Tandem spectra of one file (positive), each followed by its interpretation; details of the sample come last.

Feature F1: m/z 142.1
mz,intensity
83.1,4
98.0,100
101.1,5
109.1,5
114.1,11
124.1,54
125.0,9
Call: Ion formula probably C6H12N3O+. This scan alone may not settle the call. Retention time: 838 s. Collision energy 35.

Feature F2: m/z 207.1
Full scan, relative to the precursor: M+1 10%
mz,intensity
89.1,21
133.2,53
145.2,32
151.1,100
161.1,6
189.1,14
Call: Ion formula probably C11H15N2O2+. This ion alone may not settle the call. Retention time: 850 s. Collision energy 35.

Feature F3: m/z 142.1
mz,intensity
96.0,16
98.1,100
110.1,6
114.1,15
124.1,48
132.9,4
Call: Ion formula probably C6H12N3O+. This scan alone may not settle the call. Estimated probability 0.89. Retention time: 842 s. Collision energy 35.
Structure candidates for C6H11N3O [M+H]+, most likely first: Histidinol, NC(CO)Cc1c[nH]cn1 0.16; not listed 0.84

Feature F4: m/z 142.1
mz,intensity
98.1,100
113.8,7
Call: Ion formula probably C6H12N3O+. This scan alone may not settle the call. Retention time: 851 s. Collision energy 35.

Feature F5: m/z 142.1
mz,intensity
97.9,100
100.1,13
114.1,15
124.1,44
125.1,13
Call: Ion formula probably C6H12N3O+. This scan alone may not settle the call. Retention time: 844 s. Collision energy 35.

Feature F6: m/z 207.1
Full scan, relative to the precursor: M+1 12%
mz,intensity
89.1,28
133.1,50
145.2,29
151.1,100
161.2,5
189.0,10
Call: Ion formula probably C11H15N2O2+. This ion alone may not settle the call. Retention time: 853 s. Collision energy 35.

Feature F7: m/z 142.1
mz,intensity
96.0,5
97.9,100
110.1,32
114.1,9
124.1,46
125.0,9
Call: Ion formula probably C6H12N3O+. This scan alone may not settle the call. Retention time: 835 s. Collision energy 35.

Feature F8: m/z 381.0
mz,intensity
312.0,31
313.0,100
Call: Reads as inorganic or metal-containing ion. This scan alone may not settle the call. Estimated probability 0.78. Retention time: 841 s. Collision energy 35.

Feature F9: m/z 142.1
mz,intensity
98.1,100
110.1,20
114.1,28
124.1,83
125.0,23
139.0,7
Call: Ion formula probably C6H12N3O+. This scan alone may not settle the call. Retention time: 840 s. Collision energy 35.

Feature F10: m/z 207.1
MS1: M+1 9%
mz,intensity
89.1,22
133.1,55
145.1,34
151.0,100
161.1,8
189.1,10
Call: Ion formula probably C11H15N2O2+. This ion alone may not settle the call. Retention time: 848 s. Collision energy 35.

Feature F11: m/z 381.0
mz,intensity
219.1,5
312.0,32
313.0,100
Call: Reads as inorganic or metal-containing ion. This scan alone may not settle the call. Estimated probability 0.78. Retention time: 839 s. Collision energy 35.

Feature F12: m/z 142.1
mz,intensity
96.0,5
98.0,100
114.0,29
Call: Ion formula probably C6H12N3O+. This scan alone may not settle the call. Retention time: 846 s. Collision energy 35.

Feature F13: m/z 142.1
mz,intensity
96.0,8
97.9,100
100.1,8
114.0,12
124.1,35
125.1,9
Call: Ion formula probably C6H12N3O+. This scan alone may not settle the call. Retention time: 834 s. Collision energy 35.

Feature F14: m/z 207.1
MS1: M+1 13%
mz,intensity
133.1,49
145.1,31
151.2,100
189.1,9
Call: Ion formula probably C11H15N2O2+. This ion alone may not settle the call. Retention time: 855 s. Collision energy 35.

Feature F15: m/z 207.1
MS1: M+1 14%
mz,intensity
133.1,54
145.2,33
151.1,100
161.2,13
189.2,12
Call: Ion formula probably C11H15N2O2+. This ion alone may not settle the call. Retention time: 851 s. Collision energy 35.

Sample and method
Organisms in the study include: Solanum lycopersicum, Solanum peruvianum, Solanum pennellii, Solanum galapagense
Acquired on: LTQ-FT (Thermo Fisher Scientific)
Sample metadata: tissue: fruit; cultivar: LA0372; organism: Solanum peruvianum
Project: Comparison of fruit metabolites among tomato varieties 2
